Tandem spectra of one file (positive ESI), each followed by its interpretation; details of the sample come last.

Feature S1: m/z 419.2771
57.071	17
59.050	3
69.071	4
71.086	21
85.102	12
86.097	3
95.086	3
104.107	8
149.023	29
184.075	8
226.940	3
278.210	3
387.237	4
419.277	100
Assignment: Small ions: 104.107 C5H14NO+, 95.086 C7H11+, 86.097 C5H12N+, 85.102 C6H13+, 71.086 C5H11+, 69.071 C5H9+, 59.050 C3H7O+, 57.071 C4H9+. Possible markers: 104.107 (choline). RT 17.2 min.

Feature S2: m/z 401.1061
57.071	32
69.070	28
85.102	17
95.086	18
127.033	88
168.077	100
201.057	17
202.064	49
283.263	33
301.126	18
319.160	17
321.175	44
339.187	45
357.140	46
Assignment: C14H21N6O4S2+; most likely C14H20N6O4S2 as [M+H]+. No structure assigned. (p = 0.76). RT 17.2 min.
Peaks:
202.064 C7H12N3O2S+
168.077 C7H10N3O2+
127.033 C5H7N2S+
95.086 C7H11+
85.102 C6H13+
69.070 C5H9+
57.071 C4H9+
Possible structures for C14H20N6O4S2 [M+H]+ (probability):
ovothiol A disulfide, Cn1cnc(SSc2ncn(C)c2CC(N)C(=O)O)c1CC(N)C(=O)O 0.26
Cn1cnc(CC(N)C(=O)O)c1SSc1c(CC(N)C(=O)O)ncn1C 0.15
other 0.59

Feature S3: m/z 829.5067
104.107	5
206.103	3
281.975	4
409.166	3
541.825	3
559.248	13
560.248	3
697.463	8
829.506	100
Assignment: Ion formula probably C43H69N6O10+. (p = 0.47). RT 17.3 min.
Peaks:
829.506 precursor
697.463 C37H65N2O10+
206.103 C8H16NO5+
104.107 C5H14NO+

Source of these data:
Organism or sample type: Bathymodiolus azoricus
Acquired on: Q Exactive
Preparation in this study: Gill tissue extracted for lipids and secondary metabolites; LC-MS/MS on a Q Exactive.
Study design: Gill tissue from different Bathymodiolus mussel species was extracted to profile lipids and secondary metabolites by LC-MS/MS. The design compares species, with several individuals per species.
Material: gill tissue
Title: Bathymodiolus comp
